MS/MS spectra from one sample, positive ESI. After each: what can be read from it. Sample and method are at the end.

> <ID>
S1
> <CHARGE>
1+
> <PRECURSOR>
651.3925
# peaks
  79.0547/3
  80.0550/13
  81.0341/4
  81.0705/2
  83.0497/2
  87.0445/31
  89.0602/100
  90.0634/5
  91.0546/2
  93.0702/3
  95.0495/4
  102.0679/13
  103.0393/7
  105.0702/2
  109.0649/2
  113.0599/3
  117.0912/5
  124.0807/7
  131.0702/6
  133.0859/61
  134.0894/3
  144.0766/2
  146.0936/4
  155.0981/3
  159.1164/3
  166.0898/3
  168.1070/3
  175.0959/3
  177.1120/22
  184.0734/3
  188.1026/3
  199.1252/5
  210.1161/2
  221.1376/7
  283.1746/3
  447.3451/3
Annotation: Low-mass fragments fit 131.0702 C6H11O3+, 117.0912 C6H13O2+, 103.0393 C4H7O3+, 89.0602 C4H9O2+, 87.0445 C4H7O2+. Elutes at 217 s.

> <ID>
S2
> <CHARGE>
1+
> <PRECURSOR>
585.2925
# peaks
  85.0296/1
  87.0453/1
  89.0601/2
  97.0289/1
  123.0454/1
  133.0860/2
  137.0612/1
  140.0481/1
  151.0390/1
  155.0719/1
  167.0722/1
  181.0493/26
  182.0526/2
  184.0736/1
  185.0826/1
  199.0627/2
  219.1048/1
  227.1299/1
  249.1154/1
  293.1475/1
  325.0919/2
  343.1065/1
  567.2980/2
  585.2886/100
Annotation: Low-mass fragments fit 97.0289 C5H5O2+, 89.0601 C4H9O2+. Elutes at 144 s.

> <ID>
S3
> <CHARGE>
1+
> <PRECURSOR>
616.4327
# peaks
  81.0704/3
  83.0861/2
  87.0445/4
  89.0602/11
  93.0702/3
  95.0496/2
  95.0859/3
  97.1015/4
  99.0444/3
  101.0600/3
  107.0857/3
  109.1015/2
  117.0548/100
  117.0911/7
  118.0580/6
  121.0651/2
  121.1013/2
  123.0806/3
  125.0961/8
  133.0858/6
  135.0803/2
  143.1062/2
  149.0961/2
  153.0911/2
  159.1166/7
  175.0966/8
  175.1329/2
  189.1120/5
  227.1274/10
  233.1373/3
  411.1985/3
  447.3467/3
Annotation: Low-mass fragments fit 159.1166 C12H15+, 125.0961 C8H13O+, 117.0911 C6H13O2+, 117.0548 C5H9O3+, 89.0602 C4H9O2+. Ranked ion formulas (unconfirmed): C33H63NO7P+ (92% of fragment height). Elutes at 260 s.

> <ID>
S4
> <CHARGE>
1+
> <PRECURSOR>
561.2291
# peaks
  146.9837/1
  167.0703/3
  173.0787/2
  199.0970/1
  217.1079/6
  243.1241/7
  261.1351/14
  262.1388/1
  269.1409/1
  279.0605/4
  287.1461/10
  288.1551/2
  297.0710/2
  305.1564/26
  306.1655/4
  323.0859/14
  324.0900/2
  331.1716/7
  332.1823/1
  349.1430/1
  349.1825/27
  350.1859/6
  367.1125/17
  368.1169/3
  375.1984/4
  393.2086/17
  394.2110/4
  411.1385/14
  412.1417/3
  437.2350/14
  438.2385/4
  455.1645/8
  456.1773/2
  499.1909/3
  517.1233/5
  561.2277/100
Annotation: Ion formula probably C20H43NaO14P+. (p = 0.55). Elutes at 112 s.
Annotated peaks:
  146.9837: C4H4O4P+
  167.0703: C9H11O3+
  173.0787: C6H14NaO4+
  199.0970: C10H15O4+
  217.1079: C10H17O5+
  279.0605: C8H17NaO7P+
  287.1461: C12H24NaO6+
  297.0710: C8H19NaO8P+
  305.1564: C12H26NaO7+
  323.0859: C10H21NaO8P+
  331.1716: C14H28NaO7+
  349.1825: C14H30NaO8+
  367.1125: C12H25NaO9P+ (C8H18O5 lost)
  375.1984: C16H32NaO8+ (C4H11O6P lost)
  393.2086: C16H34NaO9+ (C4H9O5P lost)
  411.1385: C14H29NaO10P+ (C6H14O4 lost)
  437.2350: C18H38NaO10+ (C2H5O4P lost)
  455.1645: C16H33NaO11P+ (C4H10O3 lost)
  499.1909: C18H37NaO12P+ (C2H6O2 lost)
  561.2277: C20H43NaO14P+ (precursor)

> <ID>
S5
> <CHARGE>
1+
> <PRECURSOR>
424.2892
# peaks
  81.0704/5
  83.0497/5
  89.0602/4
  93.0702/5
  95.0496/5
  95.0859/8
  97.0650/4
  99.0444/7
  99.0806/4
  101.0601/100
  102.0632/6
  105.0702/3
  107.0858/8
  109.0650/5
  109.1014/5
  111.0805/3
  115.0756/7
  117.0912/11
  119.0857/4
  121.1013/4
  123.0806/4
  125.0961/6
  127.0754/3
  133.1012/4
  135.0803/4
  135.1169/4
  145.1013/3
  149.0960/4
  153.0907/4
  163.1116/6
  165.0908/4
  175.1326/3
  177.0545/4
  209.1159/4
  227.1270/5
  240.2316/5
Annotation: Ranked ion formulas (unconfirmed): C20H42NO8+ (96% of fragment height); C24H42NO3S+ (92% of fragment height). If right, neutral C20H38O8, [M+NH4]+. Under C20H42NO8+: main product ions: 240.2316 C15H30NO+, 227.1270 C12H19O4+, 163.1116 C11H15O+, 153.0907 C9H13O2+, 149.0960 C10H13O+, 135.0803 C9H11O+, 125.0961 C8H13O+, 123.0806 C8H11O+, 119.0857 C9H11+, 117.0912 C6H13O2+, 115.0756 C6H11O2+, 109.1014 C8H13+, 109.0650 C7H9O+, 107.0858 C8H11+, 101.0601 C5H9O2+, 99.0444 C5H7O2+, 97.0650 C6H9O+, 95.0859 C7H11+, 95.0496 C6H7O+, 93.0702 C7H9+, 89.0602 C4H9O2+, 83.0497 C5H7O+, 81.0704 C6H9+. Elutes at 252 s.

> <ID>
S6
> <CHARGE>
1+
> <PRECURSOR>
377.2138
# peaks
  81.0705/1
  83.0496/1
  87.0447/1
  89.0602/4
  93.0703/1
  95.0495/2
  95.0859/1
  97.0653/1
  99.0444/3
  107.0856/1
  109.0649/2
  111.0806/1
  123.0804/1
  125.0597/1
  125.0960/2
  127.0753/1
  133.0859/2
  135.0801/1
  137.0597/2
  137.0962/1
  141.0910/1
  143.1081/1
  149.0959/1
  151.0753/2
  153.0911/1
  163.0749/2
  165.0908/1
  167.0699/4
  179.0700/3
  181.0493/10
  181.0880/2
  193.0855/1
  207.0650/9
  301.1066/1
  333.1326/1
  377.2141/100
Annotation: Ion formula probably C16H34NaO8+. Class: Organooxygen compounds. This ion alone may not settle the call. (p = 0.87). Elutes at 148 s.
Annotated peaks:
  81.0705: C6H9+
  83.0496: C5H7O+
  87.0447: C4H7O2+
  89.0602: C4H9O2+
  93.0703: C7H9+
  95.0495: C6H7O+
  95.0859: C7H11+
  97.0653: C6H9O+
  99.0444: C5H7O2+
  107.0856: C8H11+
  109.0649: C7H9O+
  111.0806: C7H11O+
  123.0804: C8H11O+
  125.0597: C7H9O2+
  125.0960: C8H13O+
  127.0753: C7H11O2+
  135.0801: C9H11O+
  137.0597: C8H9O2+
  137.0962: C9H13O+
  141.0910: C8H13O2+
  149.0959: C10H13O+
  151.0753: C9H11O2+
  153.0911: C9H13O2+
  163.0749: C10H11O2+
  165.0908: C10H13O2+
  167.0699: C9H11O3+
  179.0700: C10H11O3+ (C6H23NaO5 lost)
  193.0855: C11H13O3+ (C5H21NaO5 lost)
  377.2141: C16H34NaO8+ (precursor)

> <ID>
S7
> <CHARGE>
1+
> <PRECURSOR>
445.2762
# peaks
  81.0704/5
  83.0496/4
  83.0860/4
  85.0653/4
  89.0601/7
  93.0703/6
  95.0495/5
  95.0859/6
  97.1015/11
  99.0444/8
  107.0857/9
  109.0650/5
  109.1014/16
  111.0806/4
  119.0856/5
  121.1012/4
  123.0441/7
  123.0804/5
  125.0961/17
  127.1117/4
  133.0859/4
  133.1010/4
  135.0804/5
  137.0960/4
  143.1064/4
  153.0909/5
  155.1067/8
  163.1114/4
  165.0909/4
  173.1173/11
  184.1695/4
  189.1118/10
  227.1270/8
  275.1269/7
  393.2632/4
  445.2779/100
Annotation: Low-mass fragments fit 173.1173 C9H17O3+, 155.1067 C9H15O2+, 137.0960 C9H13O+, 135.0804 C9H11O+, 127.1117 C8H15O+, 125.0961 C8H13O+, 123.0804 C8H11O+, 123.0441 C7H7O2+, 121.1012 C9H13+, 119.0856 C9H11+, 111.0806 C7H11O+, 109.1014 C8H13+, 109.0650 C7H9O+, 107.0857 C8H11+, 99.0444 C5H7O2+, 97.1015 C7H13+, 95.0859 C7H11+, 95.0495 C6H7O+, 93.0703 C7H9+, 89.0601 C4H9O2+, 85.0653 C5H9O+, 83.0860 C6H11+, 83.0496 C5H7O+, 81.0704 C6H9+. Elutes at 228 s.

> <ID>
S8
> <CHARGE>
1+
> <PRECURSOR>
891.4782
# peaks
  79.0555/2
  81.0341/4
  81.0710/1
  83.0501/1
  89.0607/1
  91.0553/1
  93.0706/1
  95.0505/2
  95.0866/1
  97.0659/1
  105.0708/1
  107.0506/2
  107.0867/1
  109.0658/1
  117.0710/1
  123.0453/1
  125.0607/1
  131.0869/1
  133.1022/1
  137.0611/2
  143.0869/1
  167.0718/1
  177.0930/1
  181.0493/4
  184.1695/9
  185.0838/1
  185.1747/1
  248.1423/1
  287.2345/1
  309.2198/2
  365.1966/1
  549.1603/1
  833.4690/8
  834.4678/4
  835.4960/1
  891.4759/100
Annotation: Low-mass fragments fit 93.0706 C7H9+, 81.0341 C5H5O+. Elutes at 174 s.

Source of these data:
Source given for the study: drinking fountain
Mass spectrometer: Q Exactive
Preparation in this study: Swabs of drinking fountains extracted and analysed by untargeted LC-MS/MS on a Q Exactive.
Material: drinking fountain swab
Setting: public drinking fountain
Title: Wide MS Course Human Habitat Group 5
